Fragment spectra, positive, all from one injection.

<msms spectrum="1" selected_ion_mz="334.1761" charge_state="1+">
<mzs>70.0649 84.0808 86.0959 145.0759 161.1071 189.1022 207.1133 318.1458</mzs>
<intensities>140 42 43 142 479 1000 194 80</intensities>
<assignment>"C4H8N+" "C5H10N+" "C5H12N+" "C9H9N2+ (C8H15NO4 lost)" "C10H13N2+ (C7H11NO4 lost)" "C11H13N2O+ (C6H11NO3 lost)" "C11H15N2O2+ (C6H9NO2 lost)" ""</assignment>
</msms>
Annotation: Tentatively Ala-Pro-Phe, CC(N)C(=O)N1CCCC1C(=O)NC(Cc1ccccc1)C(=O)O or a related isomer (C17H23N3O4, [M+H]+). This scan alone may not settle the call. (p = 0.64). Retention time: 3.3 min.
Candidates for C17H23N3O4 [M+H]+, with the chance of each: Ala-Pro-Phe, CC(N)C(=O)N1CCCC1C(=O)NC(Cc1ccccc1)C(=O)O (0.64); none of these (0.36)

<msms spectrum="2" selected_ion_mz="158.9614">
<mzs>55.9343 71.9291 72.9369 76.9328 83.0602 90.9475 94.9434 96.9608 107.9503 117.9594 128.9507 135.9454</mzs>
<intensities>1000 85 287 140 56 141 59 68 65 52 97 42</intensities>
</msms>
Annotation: Likely inorganic or metal-containing ion. (p = 0.80). Retention time: 3.4 min.

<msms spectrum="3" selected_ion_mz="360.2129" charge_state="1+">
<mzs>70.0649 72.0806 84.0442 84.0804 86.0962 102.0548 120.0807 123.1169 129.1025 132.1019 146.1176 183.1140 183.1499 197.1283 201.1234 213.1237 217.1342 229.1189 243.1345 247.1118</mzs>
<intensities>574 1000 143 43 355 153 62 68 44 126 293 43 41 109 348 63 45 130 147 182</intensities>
<assignment>"C4H8N+" "C4H10N+" "C4H6NO+" "C5H10N+" "C5H12N+" "C4H8NO2+" "C8H10N+" "C9H15+" "C6H13N2O+" "C6H14NO2+" "C7H16NO2+" "" "C10H19N2O+ (C6H11NO5 lost)" "C10H17N2O2+ (C6H13NO4 lost)" "C9H17N2O3+ (C7H13NO3 lost)" "C10H17N2O3+ (C6H13NO3 lost)" "C13H17N2O+ (C3H13NO5 lost)" "C10H17N2O4+ (C6H13NO2 lost)" "C11H19N2O4+ (C5H11NO2 lost)" ""</assignment>
</msms>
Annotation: Ion C16H30N3O6+, likely [M+H]+ of C16H29N3O6; structure open. (p = 0.95). Retention time: 3.4 min.
Candidates for C16H29N3O6 [M+H]+, with the chance of each: Val-Glu-Ile, CCC(C)C(NC(=O)C(CCC(=O)O)NC(=O)C(N)C(C)C)C(=O)O (0.07); Glu-Val-Ile, CCC(C)C(NC(=O)C(NC(=O)C(N)CCC(=O)O)C(C)C)C(=O)O (0.03); none of these (0.90)

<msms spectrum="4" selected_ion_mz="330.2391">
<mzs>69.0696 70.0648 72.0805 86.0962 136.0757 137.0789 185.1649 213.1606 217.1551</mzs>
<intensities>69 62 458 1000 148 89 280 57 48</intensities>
<assignment>"C5H9+" "C4H8N+" "C4H10N+" "C5H12N+" "C8H10NO+ (C8H22N2O3 lost)" "" "C10H21N2O+ (C6H11NO3 lost)" "C11H21N2O2+ (C5H11NO2 lost)" "C10H21N2O3+ (C6H11NO lost)"</assignment>
</msms>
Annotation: Ion C16H32N3O4+, likely [M+H]+ of C16H31N3O4; structure open. (p = 0.98). Retention time: 3.4 min.
Candidates for C16H31N3O4 [M+H]+, with the chance of each: Leu-Val-Val, CC(C)CC(N)C(=O)NC(C(=O)NC(C(=O)O)C(C)C)C(C)C (0.11); Ile-Val-Val, CCC(C)C(N)C(=O)NC(C(=O)NC(C(=O)O)C(C)C)C(C)C (0.05); Val-Ile-Val, CCC(C)C(NC(=O)C(N)C(C)C)C(=O)NC(C(=O)O)C(C)C (0.05); Val-Leu-Val, CC(C)CC(NC(=O)C(N)C(C)C)C(=O)NC(C(=O)O)C(C)C (0.03); none of these (0.76)

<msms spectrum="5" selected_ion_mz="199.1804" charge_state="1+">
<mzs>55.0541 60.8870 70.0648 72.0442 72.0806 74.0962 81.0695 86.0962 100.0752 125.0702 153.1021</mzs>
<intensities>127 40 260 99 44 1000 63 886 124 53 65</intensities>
<assignment>"C4H7+ (C7H16N2O lost)" "" "C4H8N+ (C7H15NO lost)" "C3H6NO+ (C8H17N lost)" "C4H10N+ (C7H13NO lost)" "C4H12N+ (C7H11NO lost)" "C6H9+ (C5H14N2O lost)" "C5H12N+ (C6H11NO lost)" "C5H10NO+ (C6H13N lost)" "" ""</assignment>
</msms>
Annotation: Best ion formula, uncertain: C11H23N2O+. Possibly formed in the source. (p = 0.89). Retention time: 3.5 min.

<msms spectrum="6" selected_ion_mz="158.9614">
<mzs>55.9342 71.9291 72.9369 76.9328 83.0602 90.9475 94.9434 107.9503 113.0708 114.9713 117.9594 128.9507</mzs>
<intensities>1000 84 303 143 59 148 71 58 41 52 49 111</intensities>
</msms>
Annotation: Likely inorganic or metal-containing ion. (p = 0.80). Retention time: 3.5 min.

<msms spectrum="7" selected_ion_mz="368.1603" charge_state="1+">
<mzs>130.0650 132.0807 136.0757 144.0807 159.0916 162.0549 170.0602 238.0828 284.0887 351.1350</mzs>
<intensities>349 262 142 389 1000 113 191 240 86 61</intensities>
<assignment>"C9H8N+" "C9H10N+" "C8H10NO+" "C10H10N+" "C10H11N2+" "C9H8NO2+" "C11H8NO+ (C9H14N2O3 lost)" "C10H12N3O4+ (C10H10 lost)" "" ""</assignment>
</msms>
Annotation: Likely Tryptophyltyrosine, NC(Cc1c[nH]c2ccccc12)C(=O)NC(Cc1ccc(O)cc1)C(=O)O or a close isomer (C20H21N3O4, [M+H]+). (p = 0.71). Retention time: 3.5 min.
Candidates for C20H21N3O4 [M+H]+, with the chance of each: Tryptophyltyrosine, NC(Cc1c[nH]c2ccccc12)C(=O)NC(Cc1ccc(O)cc1)C(=O)O (0.71); YW dipeptide, NC(Cc1ccc(O)cc1)C(=O)NC(Cc1c[nH]c2ccccc12)C(=O)O (0.04); none of these (0.25)

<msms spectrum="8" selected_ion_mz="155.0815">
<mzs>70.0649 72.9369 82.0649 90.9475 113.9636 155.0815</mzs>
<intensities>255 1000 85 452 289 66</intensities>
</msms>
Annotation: Best ion formula, uncertain: C7H11N2O2+. Some main peaks are unassigned, so the spectrum may be mixed. Retention time: 3.5 min.

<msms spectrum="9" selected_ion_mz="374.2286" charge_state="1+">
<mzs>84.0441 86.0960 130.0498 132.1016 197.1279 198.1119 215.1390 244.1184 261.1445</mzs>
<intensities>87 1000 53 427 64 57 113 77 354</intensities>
<assignment>"C4H6NO+" "C5H12N+" "C5H8NO3+" "C6H14NO2+" "C10H17N2O2+ (C7H15NO4 lost)" "C10H16NO3+ (C7H16N2O3 lost)" "C10H19N2O3+ (C7H13NO3 lost)" "C11H18NO5+ (C6H14N2O lost)" "C11H21N2O5+ (C6H11NO lost)"</assignment>
</msms>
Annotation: Ion C17H32N3O6+, likely [M+H]+ of C17H31N3O6; structure open. (p = 0.99). Retention time: 3.6 min.
Candidates for C17H31N3O6 [M+H]+, with the chance of each: CC(C)CC(N)C(=O)NC(CCC(=O)NC(CC(C)C)C(=O)O)C(=O)O (in silico) (0.09); CCC(C)C(N)C(=O)NC(CCC(=O)NC(CC(C)C)C(=O)O)C(=O)O (in silico) (0.03); none of these (0.88)

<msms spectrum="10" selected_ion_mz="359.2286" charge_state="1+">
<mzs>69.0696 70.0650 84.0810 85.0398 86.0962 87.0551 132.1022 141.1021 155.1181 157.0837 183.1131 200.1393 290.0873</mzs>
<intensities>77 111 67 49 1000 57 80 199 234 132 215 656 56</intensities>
<assignment>"C5H9+" "C4H8N+" "C5H10N+" "C3H5N2O+" "C5H12N+" "C3H7N2O+" "C6H14NO2+" "C7H13N2O+" "C8H15N2O+" "" "C9H15N2O2+ (C7H16N2O3 lost)" "C9H18N3O2+ (C7H13NO3 lost)" ""</assignment>
</msms>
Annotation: Tentatively Asn-Ile-Leu, CCC(C)C(NC(=O)C(N)CC(N)=O)C(=O)NC(CC(C)C)C(=O)O or a related isomer (C16H30N4O5, [M+H]+). Likely class: Polypeptides. (p = 0.52). Retention time: 3.6 min.

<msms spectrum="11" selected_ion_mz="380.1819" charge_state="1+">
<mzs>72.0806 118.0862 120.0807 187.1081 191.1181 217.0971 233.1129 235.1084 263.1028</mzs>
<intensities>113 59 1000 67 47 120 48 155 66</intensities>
<assignment>"C4H10N+" "C5H12NO2+" "C8H10N+" "C8H15N2O3+ (C10H11NO3 lost)" "C11H15N2O+ (C7H11NO5 lost)" "C12H13N2O2+ (C6H13NO4 lost)" "C9H17N2O5+ (C9H9NO lost)" "C12H15N2O3+ (C6H11NO3 lost)" "C13H15N2O4+ (C5H11NO2 lost)"</assignment>
</msms>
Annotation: Likely Phe-Asp-Val, CC(C)C(NC(=O)C(CC(=O)O)NC(=O)C(N)Cc1ccccc1)C(=O)O or a close isomer (C18H25N3O6, [M+H]+). Likely class: Carboxylic acids and derivatives. (p = 0.72). Retention time: 3.7 min.
Candidates for C18H25N3O6 [M+H]+, with the chance of each: Phe-Asp-Val, CC(C)C(NC(=O)C(CC(=O)O)NC(=O)C(N)Cc1ccccc1)C(=O)O (0.72); none of these (0.28)

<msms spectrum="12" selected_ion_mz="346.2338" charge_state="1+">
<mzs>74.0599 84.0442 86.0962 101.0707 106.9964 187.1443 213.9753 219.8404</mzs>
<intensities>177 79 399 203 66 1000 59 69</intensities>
<assignment>"C3H8NO+" "C4H6NO+" "C5H12N+" "C4H9N2O+" "C2H3O5+" "C9H19N2O2+ (C7H13NO3 lost)" "" ""</assignment>
</msms>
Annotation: Tentatively Thr-Ile-Leu, CCC(C)C(NC(=O)C(N)C(C)O)C(=O)NC(CC(C)C)C(=O)O or a related isomer (C16H31N3O5, [M+H]+). Likely class: Polypeptides. (p = 0.51). Retention time: 3.7 min.
Candidates for C16H31N3O5 [M+H]+, with the chance of each: Thr-Ile-Leu, CCC(C)C(NC(=O)C(N)C(C)O)C(=O)NC(CC(C)C)C(=O)O (0.08); Thr-Ile-Ile, CCC(C)C(NC(=O)C(NC(=O)C(N)C(C)O)C(C)CC)C(=O)O (0.05); Thr-Leu-Leu, CC(C)CC(NC(=O)C(CC(C)C)NC(=O)C(N)C(C)O)C(=O)O (0.05); Thr-Leu-Ile, CCC(C)C(NC(=O)C(CC(C)C)NC(=O)C(N)C(C)O)C(=O)O (0.04); none of these (0.78)

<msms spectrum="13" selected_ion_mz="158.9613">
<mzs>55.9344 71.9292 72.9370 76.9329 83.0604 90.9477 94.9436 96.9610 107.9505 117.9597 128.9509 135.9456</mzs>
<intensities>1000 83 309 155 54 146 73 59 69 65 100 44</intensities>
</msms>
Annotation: Likely inorganic or metal-containing ion. (p = 0.80). Retention time: 3.8 min.

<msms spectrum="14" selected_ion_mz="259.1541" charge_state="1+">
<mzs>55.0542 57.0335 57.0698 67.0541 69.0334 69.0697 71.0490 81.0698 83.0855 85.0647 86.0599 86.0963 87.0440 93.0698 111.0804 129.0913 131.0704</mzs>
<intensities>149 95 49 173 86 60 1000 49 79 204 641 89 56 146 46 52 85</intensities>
<assignment>"C4H7+" "C3H5O+" "C4H9+" "C5H7+ (C8H16O5 lost)" "C4H5O+ (C9H18O4 lost)" "C5H9+ (C8H14O5 lost)" "C4H7O+ (C9H16O4 lost)" "C6H9+ (C7H14O5 lost)" "C6H11+ (C7H12O5 lost)" "C5H9O+ (C8H14O4 lost)" "" "" "C4H7O2+ (C9H16O3 lost)" "C7H9+ (C6H14O5 lost)" "C7H11O+ (C6H12O4 lost)" "C7H13O2+ (C6H10O3 lost)" "C6H11O3+ (C7H12O2 lost)"</assignment>
</msms>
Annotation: Ion C13H23O5+, likely [M+H]+ of C13H22O5; structure open. (p = 0.82). Retention time: 3.8 min.

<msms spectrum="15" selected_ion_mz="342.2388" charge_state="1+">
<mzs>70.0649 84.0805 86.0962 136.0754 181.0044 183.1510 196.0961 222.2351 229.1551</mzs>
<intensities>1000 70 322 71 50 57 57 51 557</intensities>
<assignment>"C4H8N+" "C5H10N+" "C5H12N+" "C8H10NO+" "" "" "C10H14NO3+ (C7H18N2O lost)" "" "C11H21N2O3+ (C6H11NO lost)"</assignment>
</msms>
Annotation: Tentatively diprotin A, CCC(C)C(N)C(=O)N1CCCC1C(=O)NC(C(=O)O)C(C)CC or a related isomer (C17H31N3O4, [M+H]+). Likely class: Carboxylic acids and derivatives. (p = 0.60). Retention time: 3.8 min.
Candidates for C17H31N3O4 [M+H]+, with the chance of each: diprotin A, CCC(C)C(N)C(=O)N1CCCC1C(=O)NC(C(=O)O)C(C)CC (0.60); Ile-Pro-Leu, CCC(C)C(N)C(=O)N1CCCC1C(=O)NC(CC(C)C)C(=O)O (0.04); Leu-Pro-Ile, CCC(C)C(NC(=O)C1CCCN1C(=O)C(N)CC(C)C)C(=O)O (0.03); none of these (0.33)

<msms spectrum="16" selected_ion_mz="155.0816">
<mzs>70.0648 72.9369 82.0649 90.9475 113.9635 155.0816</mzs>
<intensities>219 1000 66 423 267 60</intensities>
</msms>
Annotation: Best ion formula, uncertain: C7H11N2O2+. Some main peaks are unassigned, so the spectrum may be mixed. Retention time: 3.8 min.

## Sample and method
Species: Amycolatopsis japonicum
Acquired on: Orbitrap ID-X
Preparation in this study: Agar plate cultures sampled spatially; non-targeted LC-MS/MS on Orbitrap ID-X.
Setting: agar plate
Study: Spatial Metabolomics of Amycolatopsis japonicum and different soil strain interactions
